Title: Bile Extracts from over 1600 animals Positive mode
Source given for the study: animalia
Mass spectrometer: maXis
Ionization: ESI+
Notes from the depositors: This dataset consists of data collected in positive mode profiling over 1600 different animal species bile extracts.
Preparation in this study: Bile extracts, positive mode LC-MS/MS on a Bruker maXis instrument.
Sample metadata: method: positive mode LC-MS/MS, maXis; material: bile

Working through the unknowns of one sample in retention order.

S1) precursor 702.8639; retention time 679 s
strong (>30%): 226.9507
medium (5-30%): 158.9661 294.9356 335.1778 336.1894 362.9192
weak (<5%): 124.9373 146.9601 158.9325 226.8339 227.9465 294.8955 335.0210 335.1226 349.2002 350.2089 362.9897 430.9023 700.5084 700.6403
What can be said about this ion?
Likely salt cluster ion: C10O10F15Na6+. (p = 0.64)

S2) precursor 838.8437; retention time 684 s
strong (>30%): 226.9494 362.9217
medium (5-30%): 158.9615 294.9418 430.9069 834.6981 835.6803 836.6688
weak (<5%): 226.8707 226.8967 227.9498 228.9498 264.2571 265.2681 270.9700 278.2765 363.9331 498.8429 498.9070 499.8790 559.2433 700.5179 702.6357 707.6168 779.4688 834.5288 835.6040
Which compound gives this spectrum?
Likely salt cluster ion: C12H8O20F6Na11+. (p = 0.89)

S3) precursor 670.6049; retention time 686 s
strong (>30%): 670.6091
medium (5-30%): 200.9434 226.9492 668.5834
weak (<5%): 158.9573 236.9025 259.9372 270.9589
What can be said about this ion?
Ion formula probably C42H81NNaO3+. Another ion of the same compound would help confirm this.

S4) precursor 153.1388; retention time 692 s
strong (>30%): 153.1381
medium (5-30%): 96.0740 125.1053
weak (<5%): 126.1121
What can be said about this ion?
Ion formula probably C9H17N2+. A better scan would help confirm this.

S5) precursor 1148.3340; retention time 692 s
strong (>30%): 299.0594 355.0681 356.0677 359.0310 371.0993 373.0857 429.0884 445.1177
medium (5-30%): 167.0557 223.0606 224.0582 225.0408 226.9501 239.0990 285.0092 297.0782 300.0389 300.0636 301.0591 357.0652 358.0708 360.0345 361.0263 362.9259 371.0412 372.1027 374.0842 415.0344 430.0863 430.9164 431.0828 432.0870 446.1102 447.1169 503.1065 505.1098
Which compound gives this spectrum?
Reads as siloxane background ion. (p = 0.95)

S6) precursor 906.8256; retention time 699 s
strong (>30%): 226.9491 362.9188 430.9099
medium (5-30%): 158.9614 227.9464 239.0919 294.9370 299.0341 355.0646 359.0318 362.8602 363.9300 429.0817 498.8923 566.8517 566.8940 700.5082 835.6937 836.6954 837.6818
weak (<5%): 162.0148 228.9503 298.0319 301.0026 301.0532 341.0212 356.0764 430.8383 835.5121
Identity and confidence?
Likely salt cluster ion: C13H13O26Na14+. (p = 0.90)

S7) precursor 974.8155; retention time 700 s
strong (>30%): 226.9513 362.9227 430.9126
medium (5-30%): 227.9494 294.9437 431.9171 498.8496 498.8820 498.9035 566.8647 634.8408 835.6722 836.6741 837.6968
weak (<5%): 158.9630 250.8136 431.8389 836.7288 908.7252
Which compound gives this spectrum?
Ion formula probably C63H108NO6+. A better scan would help confirm this. Much of the strong signal is not assigned to this ion.

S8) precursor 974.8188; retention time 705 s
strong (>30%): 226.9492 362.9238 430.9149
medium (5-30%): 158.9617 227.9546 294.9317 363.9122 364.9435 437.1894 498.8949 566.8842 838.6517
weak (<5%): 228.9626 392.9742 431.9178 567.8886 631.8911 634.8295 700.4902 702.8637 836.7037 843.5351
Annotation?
Likely salt cluster ion: C14H14O28Na15+. (p = 0.65)

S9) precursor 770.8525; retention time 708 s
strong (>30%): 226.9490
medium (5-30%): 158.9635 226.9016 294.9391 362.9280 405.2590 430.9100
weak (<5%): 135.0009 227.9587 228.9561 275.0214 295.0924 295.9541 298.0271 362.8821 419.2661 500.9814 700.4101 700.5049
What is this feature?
Likely salt cluster ion: C11H7O18F6Na10+. (p = 0.90)

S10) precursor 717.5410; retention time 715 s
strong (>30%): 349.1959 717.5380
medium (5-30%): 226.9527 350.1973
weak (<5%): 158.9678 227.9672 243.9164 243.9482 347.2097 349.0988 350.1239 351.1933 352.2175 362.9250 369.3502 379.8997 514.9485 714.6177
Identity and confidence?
C45H74NaO5+; most likely C45H74O5 as [M+Na]+. No structure assigned. (p = 0.81).
Structure candidates for C45H74O5 [M+Na]+, most likely first: CCCCCC(O)C=CC1C(O)CC(O)C1CC=CCC(=O)OC1CCC2(C)C(=CCC3C2CCC2(C)C(C(C)CCCC(C)C)CCC32)C1: 45%; other: 55%

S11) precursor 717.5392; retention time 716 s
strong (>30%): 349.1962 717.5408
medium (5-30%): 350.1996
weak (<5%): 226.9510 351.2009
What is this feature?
C45H74NaO5+; most likely C45H74O5 as [M+Na]+. No structure assigned. Likely class: Steroids and steroid derivatives. (p = 0.82).
Structure candidates for C45H74O5 [M+Na]+, most likely first: CCCCCC(O)C=CC1C(O)CC(O)C1CC=CCC(=O)OC1CCC2(C)C(=CCC3C2CCC2(C)C(C(C)CCCC(C)C)CCC32)C1: 45%; other: 55%

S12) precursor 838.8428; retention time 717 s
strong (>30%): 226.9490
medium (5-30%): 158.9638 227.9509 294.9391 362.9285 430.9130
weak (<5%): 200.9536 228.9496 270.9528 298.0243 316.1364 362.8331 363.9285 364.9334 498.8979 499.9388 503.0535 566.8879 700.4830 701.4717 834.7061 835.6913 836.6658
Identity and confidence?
Likely salt cluster ion: C12H8O20F6Na11+. (p = 0.89)

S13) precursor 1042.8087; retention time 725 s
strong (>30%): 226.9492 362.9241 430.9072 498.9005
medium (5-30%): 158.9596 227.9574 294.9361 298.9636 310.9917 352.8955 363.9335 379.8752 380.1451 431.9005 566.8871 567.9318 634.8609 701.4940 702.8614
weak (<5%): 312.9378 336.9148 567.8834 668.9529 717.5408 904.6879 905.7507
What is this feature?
Likely salt cluster ion: C15H11O26F6Na14+. (p = 0.94)

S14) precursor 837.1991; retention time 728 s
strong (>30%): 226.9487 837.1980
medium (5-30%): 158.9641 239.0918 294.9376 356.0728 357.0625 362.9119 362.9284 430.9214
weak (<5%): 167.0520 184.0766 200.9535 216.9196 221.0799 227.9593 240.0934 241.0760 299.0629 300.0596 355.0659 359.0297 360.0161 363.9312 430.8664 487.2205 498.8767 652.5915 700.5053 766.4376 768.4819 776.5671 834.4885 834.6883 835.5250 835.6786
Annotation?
Reads as siloxane background ion. A better scan would help confirm this. (p = 0.93)
